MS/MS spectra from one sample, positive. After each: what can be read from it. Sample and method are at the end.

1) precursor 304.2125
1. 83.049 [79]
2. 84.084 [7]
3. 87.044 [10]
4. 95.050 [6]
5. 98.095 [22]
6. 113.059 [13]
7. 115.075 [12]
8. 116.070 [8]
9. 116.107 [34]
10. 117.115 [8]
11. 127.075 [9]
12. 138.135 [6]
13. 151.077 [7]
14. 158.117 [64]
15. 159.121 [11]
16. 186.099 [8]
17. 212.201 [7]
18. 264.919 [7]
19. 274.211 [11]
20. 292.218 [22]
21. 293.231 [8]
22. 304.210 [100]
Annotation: Best ion formula, uncertain: C15H30NO5+. Confidence 0.53. Eluted at 2.4 min.
Assigned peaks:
- 83.049 C5H7O+
- 87.044 C4H7O2+
- 113.059 C6H9O2+
- 115.075 C6H11O2+
- 116.070 C5H10NO2+
- 116.107 C6H14NO+
- 127.075 C7H11O2+
- 158.117 C8H16NO2+
- 212.201 C13H26NO+ (C2H4O4 lost)
- 304.210 C15H30NO5+ (precursor)

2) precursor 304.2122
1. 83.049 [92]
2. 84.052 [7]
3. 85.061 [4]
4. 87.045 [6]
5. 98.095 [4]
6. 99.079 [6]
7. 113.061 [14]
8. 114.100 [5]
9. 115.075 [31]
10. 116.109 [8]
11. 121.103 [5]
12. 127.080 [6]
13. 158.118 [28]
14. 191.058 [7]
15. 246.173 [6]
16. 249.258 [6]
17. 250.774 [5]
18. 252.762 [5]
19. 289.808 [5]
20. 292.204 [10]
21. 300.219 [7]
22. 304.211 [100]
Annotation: Low-mass fragments fit 87.045 C4H7O2+, 83.049 C5H7O+. No confident formula. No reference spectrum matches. Eluted at 2.4 min.

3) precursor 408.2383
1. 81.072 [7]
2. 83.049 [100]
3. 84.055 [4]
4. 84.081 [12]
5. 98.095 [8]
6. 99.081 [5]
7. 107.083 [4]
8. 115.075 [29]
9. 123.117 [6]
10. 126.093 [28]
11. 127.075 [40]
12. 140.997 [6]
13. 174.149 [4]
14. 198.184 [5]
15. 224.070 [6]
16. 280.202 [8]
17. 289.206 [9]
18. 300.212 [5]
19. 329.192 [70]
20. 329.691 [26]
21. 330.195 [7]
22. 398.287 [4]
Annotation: Best ion formula, uncertain: C22H34NO6+. Confidence 0.59. Eluted at 2.5 min.
Assigned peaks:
- 83.049 C5H7O+
- 84.081 C5H10N+
- 99.081 C6H11O+
- 115.075 C6H11O2+
- 123.117 C9H15+
- 127.075 C7H11O2+
- 174.149 C9H20NO2+
- 198.184 C12H24NO+
- 224.070 C14H10NO2+

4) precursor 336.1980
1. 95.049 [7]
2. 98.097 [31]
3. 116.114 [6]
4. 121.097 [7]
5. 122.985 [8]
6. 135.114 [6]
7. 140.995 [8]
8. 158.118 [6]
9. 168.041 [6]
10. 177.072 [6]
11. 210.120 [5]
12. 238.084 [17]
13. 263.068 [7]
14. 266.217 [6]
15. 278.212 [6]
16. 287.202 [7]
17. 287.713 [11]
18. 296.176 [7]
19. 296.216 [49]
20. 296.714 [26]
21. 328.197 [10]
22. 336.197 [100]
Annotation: Low-mass fragments fit 158.118 C8H16NO2+, 121.097 C4H13N2O2+, 98.097 C6H12N+, 95.049 C6H7O+. No confident formula. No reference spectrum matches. Eluted at 2.5 min.

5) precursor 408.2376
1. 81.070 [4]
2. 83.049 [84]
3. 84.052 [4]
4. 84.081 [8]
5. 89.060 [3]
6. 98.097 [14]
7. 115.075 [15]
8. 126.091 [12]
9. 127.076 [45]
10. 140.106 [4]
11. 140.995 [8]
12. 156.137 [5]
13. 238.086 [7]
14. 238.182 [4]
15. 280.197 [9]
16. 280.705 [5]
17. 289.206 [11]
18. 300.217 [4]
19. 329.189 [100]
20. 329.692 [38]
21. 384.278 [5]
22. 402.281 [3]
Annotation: Best ion formula, uncertain: C22H34NO6+. Confidence 0.59. Eluted at 2.5 min.
Assigned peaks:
- 81.070 C6H9+
- 83.049 C5H7O+
- 84.081 C5H10N+
- 98.097 C6H12N+
- 115.075 C6H11O2+
- 126.091 C7H12NO+
- 127.076 C7H11O2+
- 300.217 C16H30NO4+

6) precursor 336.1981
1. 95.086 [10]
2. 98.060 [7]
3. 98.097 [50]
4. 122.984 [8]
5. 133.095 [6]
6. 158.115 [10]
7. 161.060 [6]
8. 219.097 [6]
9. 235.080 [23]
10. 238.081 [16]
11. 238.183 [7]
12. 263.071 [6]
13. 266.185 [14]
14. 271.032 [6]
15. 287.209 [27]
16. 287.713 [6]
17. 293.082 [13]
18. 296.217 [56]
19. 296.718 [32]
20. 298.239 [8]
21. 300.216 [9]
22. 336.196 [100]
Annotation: Low-mass fragments fit 98.097 C6H12N+, 98.060 C5H8NO+. No confident formula. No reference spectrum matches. Eluted at 2.5 min.

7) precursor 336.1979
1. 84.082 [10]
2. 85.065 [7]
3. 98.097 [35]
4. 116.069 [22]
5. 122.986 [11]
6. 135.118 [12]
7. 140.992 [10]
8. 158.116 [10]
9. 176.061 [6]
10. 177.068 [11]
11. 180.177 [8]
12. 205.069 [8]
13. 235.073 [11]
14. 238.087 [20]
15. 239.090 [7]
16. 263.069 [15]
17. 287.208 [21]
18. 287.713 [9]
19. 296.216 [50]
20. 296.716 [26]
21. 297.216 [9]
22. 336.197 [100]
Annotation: Low-mass fragments fit 98.097 C6H12N+, 85.065 C5H9O+. No confident formula. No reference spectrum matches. Eluted at 2.5 min.

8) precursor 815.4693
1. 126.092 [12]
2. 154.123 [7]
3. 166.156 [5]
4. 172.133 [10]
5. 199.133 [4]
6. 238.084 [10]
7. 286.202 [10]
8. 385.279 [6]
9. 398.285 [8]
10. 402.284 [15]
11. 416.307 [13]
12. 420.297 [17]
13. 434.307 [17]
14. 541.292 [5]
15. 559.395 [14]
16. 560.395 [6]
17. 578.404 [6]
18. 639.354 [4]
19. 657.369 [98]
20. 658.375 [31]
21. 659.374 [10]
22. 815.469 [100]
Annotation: Low-mass fragments fit 172.133 C9H18NO2+, 126.092 C7H12NO+. No confident formula. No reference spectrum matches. Eluted at 2.5 min.

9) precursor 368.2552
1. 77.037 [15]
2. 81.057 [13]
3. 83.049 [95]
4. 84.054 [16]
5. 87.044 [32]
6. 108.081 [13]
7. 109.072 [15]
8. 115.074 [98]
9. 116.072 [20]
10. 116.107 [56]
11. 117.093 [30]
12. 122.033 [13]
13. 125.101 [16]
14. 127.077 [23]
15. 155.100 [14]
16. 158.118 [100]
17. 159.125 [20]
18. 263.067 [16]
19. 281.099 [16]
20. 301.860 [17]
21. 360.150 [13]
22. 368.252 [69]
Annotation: Low-mass fragments fit 158.118 C8H16NO2+, 116.107 C6H14NO+, 108.081 C7H10N+, 87.044 C4H7O2+, 83.049 C5H7O+. No confident formula. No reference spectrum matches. Eluted at 2.5 min.

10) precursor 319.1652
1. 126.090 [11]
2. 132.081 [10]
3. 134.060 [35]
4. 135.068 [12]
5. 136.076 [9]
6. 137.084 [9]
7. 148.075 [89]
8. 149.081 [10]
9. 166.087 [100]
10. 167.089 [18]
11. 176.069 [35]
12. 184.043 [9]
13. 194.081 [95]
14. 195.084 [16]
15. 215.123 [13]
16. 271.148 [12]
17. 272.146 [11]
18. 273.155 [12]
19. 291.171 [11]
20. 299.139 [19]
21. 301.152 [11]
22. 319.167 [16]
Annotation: Ion C17H23N2O4+, likely [M+H]+ of C17H22N2O4; structure open. Confidence 0.84. Eluted at 2.5 min.
Assigned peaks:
- 132.081 C9H10N+
- 134.060 C8H8NO+
- 135.068 C8H9NO+•
- 136.076 C8H10NO+
- 148.075 C9H10NO+
- 149.081 C6H13O4+
- 166.087 C9H12NO2+
- 194.081 C10H12NO3+
- 291.171 C16H23N2O3+ (CO lost)
- 319.167 C17H23N2O4+ (precursor)

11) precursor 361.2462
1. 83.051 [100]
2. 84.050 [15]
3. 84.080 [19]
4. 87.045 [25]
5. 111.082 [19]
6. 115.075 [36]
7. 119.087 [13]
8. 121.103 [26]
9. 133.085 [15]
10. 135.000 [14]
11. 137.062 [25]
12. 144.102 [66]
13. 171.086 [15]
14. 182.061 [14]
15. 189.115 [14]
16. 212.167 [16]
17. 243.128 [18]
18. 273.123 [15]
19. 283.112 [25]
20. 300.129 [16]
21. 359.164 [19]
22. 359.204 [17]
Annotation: Low-mass fragments fit 144.102 C7H14NO2+, 115.075 C6H11O2+. No confident formula. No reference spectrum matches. Eluted at 2.5 min.

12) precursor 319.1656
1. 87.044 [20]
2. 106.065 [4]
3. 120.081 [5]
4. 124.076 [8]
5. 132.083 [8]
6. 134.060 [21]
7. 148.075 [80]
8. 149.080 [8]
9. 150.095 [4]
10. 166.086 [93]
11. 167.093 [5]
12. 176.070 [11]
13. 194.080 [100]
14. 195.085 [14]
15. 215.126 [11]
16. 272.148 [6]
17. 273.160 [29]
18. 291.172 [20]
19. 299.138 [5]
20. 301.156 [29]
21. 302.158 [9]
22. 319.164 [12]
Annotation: Ion C17H23N2O4+, likely [M+H]+ of C17H22N2O4; structure open. Confidence 0.94. Eluted at 2.5 min.
Assigned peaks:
- 87.044 C4H7O2+
- 106.065 C7H8N+
- 120.081 C8H10N+
- 124.076 C7H10NO+
- 134.060 C8H8NO+
- 148.075 C9H10NO+
- 166.086 C9H12NO2+
- 176.070 C10H10NO2+
- 273.160 C16H21N2O2+ (CH2O2 lost)
- 319.164 C17H23N2O4+ (precursor)

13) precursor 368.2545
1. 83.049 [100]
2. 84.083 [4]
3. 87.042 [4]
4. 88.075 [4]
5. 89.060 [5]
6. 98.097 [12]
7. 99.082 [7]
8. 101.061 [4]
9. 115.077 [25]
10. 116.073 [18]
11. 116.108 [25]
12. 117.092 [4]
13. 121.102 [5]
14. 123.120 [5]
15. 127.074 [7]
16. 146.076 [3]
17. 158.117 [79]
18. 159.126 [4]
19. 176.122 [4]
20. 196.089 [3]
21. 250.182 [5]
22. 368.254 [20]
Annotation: Low-mass fragments fit 83.049 C5H7O+. Formula candidates: C19H34N3O4+ (39% of fragment height). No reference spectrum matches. Eluted at 2.6 min.

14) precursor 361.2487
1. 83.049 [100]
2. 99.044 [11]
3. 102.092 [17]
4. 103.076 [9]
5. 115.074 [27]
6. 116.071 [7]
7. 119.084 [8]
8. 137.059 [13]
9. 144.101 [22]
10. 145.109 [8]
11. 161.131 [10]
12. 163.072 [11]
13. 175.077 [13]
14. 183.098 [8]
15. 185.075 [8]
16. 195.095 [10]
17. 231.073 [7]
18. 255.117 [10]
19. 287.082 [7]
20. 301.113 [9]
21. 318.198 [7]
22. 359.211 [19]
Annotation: Best ion formula, uncertain: C21H33N2O3+. Confidence 0.54. Eluted at 2.6 min.
Assigned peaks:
- 83.049 C5H7O+
- 99.044 C5H7O2+
- 102.092 C5H12NO+
- 103.076 C5H11O2+
- 115.074 C6H11O2+
- 116.071 C5H10NO2+
- 137.059 C8H9O2+
- 144.101 C7H14NO2+

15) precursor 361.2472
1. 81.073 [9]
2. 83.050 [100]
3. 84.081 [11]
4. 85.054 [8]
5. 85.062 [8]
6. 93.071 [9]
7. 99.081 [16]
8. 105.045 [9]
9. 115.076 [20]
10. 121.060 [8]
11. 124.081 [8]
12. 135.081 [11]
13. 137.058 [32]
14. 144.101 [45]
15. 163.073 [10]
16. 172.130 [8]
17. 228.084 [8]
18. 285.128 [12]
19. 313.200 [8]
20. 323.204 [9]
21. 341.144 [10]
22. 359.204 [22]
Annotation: Low-mass fragments fit 144.101 C7H14NO2+, 135.081 C9H11O+, 115.076 C6H11O2+, 99.081 C6H11O+, 84.081 C5H10N+, 83.050 C5H7O+. No confident formula. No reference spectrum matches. Eluted at 2.6 min.

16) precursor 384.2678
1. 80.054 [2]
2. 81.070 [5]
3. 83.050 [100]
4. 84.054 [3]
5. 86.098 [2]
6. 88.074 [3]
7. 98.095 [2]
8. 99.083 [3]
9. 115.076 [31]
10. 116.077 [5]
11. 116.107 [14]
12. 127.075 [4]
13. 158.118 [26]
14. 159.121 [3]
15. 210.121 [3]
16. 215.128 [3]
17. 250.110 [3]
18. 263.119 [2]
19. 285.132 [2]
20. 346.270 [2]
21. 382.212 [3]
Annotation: Low-mass fragments fit 158.118 C8H16NO2+, 116.107 C6H14NO+, 83.050 C5H7O+. No confident formula. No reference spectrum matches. Eluted at 2.6 min.

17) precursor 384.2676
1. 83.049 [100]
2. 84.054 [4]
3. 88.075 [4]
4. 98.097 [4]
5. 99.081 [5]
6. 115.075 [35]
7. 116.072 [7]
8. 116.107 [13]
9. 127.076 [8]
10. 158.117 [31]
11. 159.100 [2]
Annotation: Low-mass fragments fit 116.107 C6H14NO+, 115.075 C6H11O2+, 99.081 C6H11O+, 83.049 C5H7O+. No confident formula. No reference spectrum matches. Eluted at 2.7 min.

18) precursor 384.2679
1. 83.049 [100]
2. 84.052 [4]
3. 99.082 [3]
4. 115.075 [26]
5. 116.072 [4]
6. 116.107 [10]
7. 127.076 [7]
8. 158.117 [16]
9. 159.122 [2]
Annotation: Low-mass fragments fit 127.076 C7H11O2+, 116.107 C6H14NO+, 115.075 C6H11O2+, 83.049 C5H7O+. Formula candidates: C20H38N3O2S+ (63% of fragment height). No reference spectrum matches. Eluted at 2.7 min.

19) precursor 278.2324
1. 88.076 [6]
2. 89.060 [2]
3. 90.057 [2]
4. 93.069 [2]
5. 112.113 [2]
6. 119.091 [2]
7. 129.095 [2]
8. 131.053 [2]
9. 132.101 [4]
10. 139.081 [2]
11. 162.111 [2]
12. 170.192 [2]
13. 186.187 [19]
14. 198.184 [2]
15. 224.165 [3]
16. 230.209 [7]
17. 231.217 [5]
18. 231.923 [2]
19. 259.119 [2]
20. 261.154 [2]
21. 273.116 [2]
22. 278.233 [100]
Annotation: Composition C14H32NO4+; not identified further. A better scan would help confirm this. Eluted at 2.7 min.

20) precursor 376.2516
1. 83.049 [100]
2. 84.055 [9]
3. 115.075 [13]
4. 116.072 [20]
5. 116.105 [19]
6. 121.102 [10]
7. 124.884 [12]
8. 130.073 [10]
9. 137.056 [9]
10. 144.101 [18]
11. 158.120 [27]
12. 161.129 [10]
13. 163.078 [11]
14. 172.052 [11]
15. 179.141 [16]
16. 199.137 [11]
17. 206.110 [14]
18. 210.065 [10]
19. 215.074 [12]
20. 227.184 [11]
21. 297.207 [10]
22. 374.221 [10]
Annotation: Low-mass fragments fit 161.129 C7H17N2O2+. No confident formula. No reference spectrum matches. Eluted at 2.7 min.

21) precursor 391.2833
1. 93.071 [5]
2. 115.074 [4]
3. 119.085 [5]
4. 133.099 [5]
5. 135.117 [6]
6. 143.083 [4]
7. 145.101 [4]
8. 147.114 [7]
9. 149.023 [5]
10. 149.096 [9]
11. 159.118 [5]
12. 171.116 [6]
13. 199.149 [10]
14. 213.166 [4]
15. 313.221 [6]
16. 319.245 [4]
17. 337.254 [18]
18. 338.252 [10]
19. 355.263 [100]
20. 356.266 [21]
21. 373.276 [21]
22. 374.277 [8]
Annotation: Composition C24H39O4+; not identified further. A better scan would help confirm this. Confidence 0.98. Eluted at 2.7 min.
Assigned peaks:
- 119.085 C9H11+
- 135.117 C10H15+
- 145.101 C11H13+
- 149.023 C8H5O3+
- 149.096 C10H13O+
- 171.116 C13H15+
- 199.149 C15H19+
- 355.263 C24H35O2+ (2 H2O lost)
Chance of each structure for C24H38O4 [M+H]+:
- 3a,7k-chenodeoxy-cholic-acid, CC(CCC(=O)O)C1CCC2C3C(=O)CC4CC(O)CCC4(C)C3CCC12C: 0.20
- CC(CCC(=O)O)C1CCC2C3CC(=O)C4CC(O)CCC4(C)C3CCC12C: 0.09
- 3beta-Hydroxy-11-oxo-5beta-cholan-24-oic Acid, CC(CCC(=O)O)C1CCC2C3CCC4CC(O)CCC4(C)C3C(=O)CC12C: 0.04
- 7alpha-hydroxy-3-oxo-5beta-cholan-24-oate, CC(CCC(=O)O)C1CCC2C3C(O)CC4CC(=O)CCC4(C)C3CCC12C: 0.03
- not listed: 0.64

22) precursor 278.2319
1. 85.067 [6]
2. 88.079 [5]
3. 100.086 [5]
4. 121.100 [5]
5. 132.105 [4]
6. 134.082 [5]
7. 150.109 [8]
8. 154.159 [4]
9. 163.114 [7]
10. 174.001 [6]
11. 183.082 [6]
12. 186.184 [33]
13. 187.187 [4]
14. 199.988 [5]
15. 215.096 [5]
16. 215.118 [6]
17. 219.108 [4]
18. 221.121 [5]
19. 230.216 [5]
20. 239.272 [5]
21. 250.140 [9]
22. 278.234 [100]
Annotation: Low-mass fragments fit 134.082 C5H12NO3+. No confident formula. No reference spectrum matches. Eluted at 2.7 min.

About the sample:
Species: Homo sapiens
Mass spectrometer: maXis
Preparation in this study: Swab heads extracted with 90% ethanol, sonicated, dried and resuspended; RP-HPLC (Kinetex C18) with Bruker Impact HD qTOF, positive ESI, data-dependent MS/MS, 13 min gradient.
Extract: 90% ethanol
Method: RP C18 LC-MS/MS positive, maXis qTOF
Material: feces (swab extract)
Title: AMG 500 antibiotics 09222016
Accession: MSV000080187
